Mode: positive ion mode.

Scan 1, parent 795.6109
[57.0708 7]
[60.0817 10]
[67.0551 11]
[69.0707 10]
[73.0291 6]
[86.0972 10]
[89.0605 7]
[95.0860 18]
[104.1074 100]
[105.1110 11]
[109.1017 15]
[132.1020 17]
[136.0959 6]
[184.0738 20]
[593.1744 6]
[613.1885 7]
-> By mass alone: 109.1017 C8H13+, 104.1074 C5H14NO+, 95.0860 C7H11+, 89.0605 C4H9O2+, 86.0972 C5H12N+, 73.0291 C3H5O2+. Possible markers: 104.1074 (choline). RT = 1356 s

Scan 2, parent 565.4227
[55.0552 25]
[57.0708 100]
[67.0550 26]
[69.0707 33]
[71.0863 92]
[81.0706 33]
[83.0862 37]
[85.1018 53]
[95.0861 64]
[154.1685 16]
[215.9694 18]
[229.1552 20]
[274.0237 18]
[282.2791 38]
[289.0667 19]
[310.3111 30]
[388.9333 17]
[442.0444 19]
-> By mass alone: 95.0861 C7H11+, 85.1018 C6H13+, 83.0862 C6H11+, 81.0706 C6H9+. RT = 1358 s

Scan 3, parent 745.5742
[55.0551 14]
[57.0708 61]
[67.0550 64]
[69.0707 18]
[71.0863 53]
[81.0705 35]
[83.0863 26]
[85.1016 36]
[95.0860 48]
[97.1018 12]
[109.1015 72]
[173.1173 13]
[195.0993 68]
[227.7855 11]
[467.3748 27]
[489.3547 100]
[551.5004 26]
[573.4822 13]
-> By mass alone: 109.1015 C8H13+, 97.1018 C7H13+, 95.0860 C7H11+, 85.1016 C6H13+, 83.0863 C6H11+, 81.0705 C6H9+. RT = 1360 s

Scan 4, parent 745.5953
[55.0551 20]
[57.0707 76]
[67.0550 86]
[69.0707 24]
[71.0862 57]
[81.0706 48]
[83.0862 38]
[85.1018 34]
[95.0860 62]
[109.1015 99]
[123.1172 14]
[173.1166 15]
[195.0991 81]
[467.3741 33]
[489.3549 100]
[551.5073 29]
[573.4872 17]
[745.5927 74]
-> By mass alone: 123.1172 C9H15+, 109.1015 C8H13+, 95.0860 C7H11+, 85.1018 C6H13+, 83.0862 C6H11+, 81.0706 C6H9+, 71.0862 C5H11+, 67.0550 C5H7+. RT = 1360 s

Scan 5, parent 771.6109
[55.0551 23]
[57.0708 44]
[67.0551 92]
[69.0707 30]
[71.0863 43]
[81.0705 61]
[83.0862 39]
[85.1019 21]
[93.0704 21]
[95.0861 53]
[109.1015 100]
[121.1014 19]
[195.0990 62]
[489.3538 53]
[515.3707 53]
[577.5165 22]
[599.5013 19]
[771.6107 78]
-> Ion formula probably C46H84NaO7+. RT = 1360 s

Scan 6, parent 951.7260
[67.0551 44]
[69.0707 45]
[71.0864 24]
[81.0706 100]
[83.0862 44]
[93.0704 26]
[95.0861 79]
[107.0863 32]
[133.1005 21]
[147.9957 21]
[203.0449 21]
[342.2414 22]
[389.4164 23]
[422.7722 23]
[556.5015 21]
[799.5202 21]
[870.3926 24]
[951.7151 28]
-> By mass alone: 107.0863 C8H11+, 95.0861 C7H11+, 93.0704 C7H9+, 83.0862 C6H11+, 81.0706 C6H9+. RT = 1361 s

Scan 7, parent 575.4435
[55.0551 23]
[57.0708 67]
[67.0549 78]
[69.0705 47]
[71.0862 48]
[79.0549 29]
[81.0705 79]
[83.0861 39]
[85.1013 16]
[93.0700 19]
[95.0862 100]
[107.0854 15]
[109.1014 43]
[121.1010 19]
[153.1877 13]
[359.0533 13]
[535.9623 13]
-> By mass alone: 109.1014 C8H13+, 95.0862 C7H11+, 83.0861 C6H11+, 81.0705 C6H9+, 79.0549 C6H7+, 71.0862 C5H11+, 69.0705 C5H9+, 67.0549 C5H7+. Formula candidates: C32H64O6P+ (68% of fragment height). If right, neutral C32H63O6P, [M+H]+. RT = 1362 s

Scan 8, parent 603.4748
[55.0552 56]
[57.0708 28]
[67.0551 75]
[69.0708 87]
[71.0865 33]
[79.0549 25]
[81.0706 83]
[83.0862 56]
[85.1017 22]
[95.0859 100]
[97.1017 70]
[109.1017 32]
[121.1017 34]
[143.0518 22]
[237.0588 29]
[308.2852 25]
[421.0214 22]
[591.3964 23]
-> By mass alone: 121.1017 C9H13+, 109.1017 C8H13+, 97.1017 C7H13+, 95.0859 C7H11+, 85.1017 C6H13+, 83.0862 C6H11+, 81.0706 C6H9+, 79.0549 C6H7+. RT = 1366 s

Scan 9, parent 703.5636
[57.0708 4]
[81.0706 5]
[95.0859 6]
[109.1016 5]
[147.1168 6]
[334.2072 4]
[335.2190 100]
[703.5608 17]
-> Ion formula probably C45H76NaO4+. RT = 1367 s

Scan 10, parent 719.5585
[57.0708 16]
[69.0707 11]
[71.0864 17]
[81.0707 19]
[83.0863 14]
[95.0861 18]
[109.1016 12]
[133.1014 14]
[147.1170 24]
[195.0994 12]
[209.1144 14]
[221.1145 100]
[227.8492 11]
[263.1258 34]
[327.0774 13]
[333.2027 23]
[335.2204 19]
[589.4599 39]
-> By mass alone: 147.1170 C11H15+, 133.1014 C10H13+, 109.1016 C8H13+, 95.0861 C7H11+, 83.0863 C6H11+, 81.0707 C6H9+. RT = 1371 s

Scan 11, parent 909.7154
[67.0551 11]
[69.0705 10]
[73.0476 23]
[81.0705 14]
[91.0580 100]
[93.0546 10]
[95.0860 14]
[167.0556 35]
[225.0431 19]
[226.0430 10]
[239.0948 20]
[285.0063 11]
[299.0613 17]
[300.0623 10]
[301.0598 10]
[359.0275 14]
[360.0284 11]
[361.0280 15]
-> By mass alone: 95.0860 C7H11+, 93.0546 C3H9O3+, 81.0705 C6H9+, 69.0705 C5H9+. RT = 1373 s

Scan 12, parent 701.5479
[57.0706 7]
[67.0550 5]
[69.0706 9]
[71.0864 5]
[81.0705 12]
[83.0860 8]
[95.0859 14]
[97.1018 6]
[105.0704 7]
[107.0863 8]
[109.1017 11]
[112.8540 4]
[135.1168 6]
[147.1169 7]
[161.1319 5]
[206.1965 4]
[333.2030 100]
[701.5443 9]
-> Ion formula probably C45H74NaO4+. RT = 1375 s

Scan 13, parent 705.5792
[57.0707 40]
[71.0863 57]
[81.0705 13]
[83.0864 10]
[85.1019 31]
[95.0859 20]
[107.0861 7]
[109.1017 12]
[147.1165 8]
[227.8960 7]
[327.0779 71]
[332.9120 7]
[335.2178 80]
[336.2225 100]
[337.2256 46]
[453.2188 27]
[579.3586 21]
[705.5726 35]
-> By mass alone: 109.1017 C8H13+, 107.0861 C8H11+, 95.0859 C7H11+, 85.1019 C6H13+, 81.0705 C6H9+, 71.0863 C5H11+. RT = 1375 s

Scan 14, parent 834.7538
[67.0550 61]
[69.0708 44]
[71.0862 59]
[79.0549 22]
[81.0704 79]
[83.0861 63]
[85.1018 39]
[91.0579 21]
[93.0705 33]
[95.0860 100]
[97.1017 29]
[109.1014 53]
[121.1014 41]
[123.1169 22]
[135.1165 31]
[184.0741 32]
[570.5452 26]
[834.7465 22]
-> By mass alone: 121.1014 C9H13+, 109.1014 C8H13+, 95.0860 C7H11+, 93.0705 C7H9+, 85.1018 C6H13+, 83.0861 C6H11+, 81.0704 C6H9+, 71.0862 C5H11+. RT = 1382 s

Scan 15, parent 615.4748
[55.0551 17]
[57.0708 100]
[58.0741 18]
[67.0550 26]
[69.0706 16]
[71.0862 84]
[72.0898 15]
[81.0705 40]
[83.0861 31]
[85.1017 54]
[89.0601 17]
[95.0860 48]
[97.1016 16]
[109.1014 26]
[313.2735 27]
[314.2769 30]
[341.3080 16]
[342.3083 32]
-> By mass alone: 109.1014 C8H13+, 95.0860 C7H11+, 89.0601 C4H9O2+, 85.1017 C6H13+, 83.0861 C6H11+, 81.0705 C6H9+, 71.0862 C5H11+, 69.0706 C5H9+. Possible markers: 89.0601 (polyethylene glycol unit). RT = 1387 s

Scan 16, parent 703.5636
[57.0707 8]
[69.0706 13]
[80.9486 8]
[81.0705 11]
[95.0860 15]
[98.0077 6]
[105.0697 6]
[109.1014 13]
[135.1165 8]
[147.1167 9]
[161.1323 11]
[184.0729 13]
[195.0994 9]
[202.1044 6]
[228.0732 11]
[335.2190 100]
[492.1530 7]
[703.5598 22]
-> Ion formula probably C45H76NaO4+. RT = 1388 s

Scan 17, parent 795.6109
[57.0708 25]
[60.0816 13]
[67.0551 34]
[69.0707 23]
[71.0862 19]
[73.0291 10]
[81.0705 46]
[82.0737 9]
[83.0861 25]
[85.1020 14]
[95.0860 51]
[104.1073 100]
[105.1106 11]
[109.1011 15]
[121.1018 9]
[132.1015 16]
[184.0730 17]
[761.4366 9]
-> By mass alone: 121.1018 C9H13+, 104.1073 C5H14NO+, 95.0860 C7H11+, 85.1020 C6H13+, 83.0861 C6H11+, 81.0705 C6H9+, 73.0291 C3H5O2+, 71.0862 C5H11+. Possible markers: 104.1073 (choline). RT = 1389 s

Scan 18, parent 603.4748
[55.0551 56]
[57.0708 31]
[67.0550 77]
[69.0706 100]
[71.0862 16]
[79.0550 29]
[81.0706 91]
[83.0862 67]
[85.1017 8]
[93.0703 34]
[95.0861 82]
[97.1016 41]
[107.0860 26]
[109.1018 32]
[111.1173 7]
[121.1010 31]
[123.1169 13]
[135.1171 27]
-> By mass alone: 109.1018 C8H13+, 97.1016 C7H13+, 95.0861 C7H11+, 93.0703 C7H9+, 83.0862 C6H11+, 81.0706 C6H9+, 79.0550 C6H7+, 69.0706 C5H9+. Formula candidates: C34H68O6P+ (72% of fragment height). RT = 1391 s

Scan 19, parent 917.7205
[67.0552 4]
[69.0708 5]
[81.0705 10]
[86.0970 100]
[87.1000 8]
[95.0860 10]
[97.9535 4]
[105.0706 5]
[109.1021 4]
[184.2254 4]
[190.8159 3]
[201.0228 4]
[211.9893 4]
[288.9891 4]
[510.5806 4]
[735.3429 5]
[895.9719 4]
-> By mass alone: 95.0860 C7H11+, 86.0970 C5H12N+, 81.0705 C6H9+. Possible markers: 86.0970 (leucine or isoleucine immonium). RT = 1395 s

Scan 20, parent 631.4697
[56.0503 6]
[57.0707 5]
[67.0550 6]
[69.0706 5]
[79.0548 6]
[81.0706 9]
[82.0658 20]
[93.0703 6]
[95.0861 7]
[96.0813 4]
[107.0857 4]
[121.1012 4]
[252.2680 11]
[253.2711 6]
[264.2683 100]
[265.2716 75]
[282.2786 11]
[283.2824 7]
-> By mass alone: 95.0861 C7H11+, 93.0703 C7H9+, 82.0658 C5H8N+, 81.0706 C6H9+, 79.0548 C6H7+, 67.0550 C5H7+. RT = 1396 s

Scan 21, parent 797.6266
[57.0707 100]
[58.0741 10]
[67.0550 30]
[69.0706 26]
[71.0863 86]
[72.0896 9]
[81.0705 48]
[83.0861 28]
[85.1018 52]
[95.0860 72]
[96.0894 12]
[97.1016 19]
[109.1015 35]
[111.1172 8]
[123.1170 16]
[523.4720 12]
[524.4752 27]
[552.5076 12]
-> By mass alone: 109.1015 C8H13+, 97.1016 C7H13+, 95.0860 C7H11+, 85.1018 C6H13+, 83.0861 C6H11+, 81.0705 C6H9+, 71.0863 C5H11+, 69.0706 C5H9+. RT = 1403 s

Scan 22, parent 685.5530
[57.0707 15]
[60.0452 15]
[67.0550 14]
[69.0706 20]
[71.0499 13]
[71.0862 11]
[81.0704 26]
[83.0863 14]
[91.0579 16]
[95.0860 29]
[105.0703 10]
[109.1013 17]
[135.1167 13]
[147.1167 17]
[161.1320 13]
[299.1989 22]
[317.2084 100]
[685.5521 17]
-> Ion formula probably C45H74NaO3+. RT = 1409 s

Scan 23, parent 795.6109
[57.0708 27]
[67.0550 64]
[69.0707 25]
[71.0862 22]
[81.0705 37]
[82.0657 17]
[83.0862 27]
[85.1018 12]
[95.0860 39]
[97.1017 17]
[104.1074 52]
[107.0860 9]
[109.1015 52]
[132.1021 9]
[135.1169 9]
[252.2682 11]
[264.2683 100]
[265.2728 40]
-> By mass alone: 109.1015 C8H13+, 104.1074 C5H14NO+, 97.1017 C7H13+, 95.0860 C7H11+, 83.0862 C6H11+, 82.0657 C5H8N+, 81.0705 C6H9+, 71.0862 C5H11+. Possible markers: 104.1074 (choline). RT = 1415 s

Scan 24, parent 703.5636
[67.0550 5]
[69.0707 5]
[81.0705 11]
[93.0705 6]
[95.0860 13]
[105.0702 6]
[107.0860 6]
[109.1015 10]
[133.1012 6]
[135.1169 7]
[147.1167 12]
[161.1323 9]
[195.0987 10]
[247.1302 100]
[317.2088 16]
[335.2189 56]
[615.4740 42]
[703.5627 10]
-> Ion formula probably C45H76NaO4+. RT = 1430 s

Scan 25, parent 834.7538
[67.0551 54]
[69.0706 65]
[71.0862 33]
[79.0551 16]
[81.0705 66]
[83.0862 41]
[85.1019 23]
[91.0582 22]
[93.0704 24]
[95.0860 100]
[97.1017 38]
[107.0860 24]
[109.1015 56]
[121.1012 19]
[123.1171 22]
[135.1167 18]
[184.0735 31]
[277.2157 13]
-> By mass alone: 109.1015 C8H13+, 107.0860 C8H11+, 97.1017 C7H13+, 95.0860 C7H11+, 93.0704 C7H9+, 83.0862 C6H11+, 81.0705 C6H9+, 71.0862 C5H11+. RT = 1434 s

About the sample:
Source: Homo sapiens
Mass spectrometer: Q Exactive Plus
Sample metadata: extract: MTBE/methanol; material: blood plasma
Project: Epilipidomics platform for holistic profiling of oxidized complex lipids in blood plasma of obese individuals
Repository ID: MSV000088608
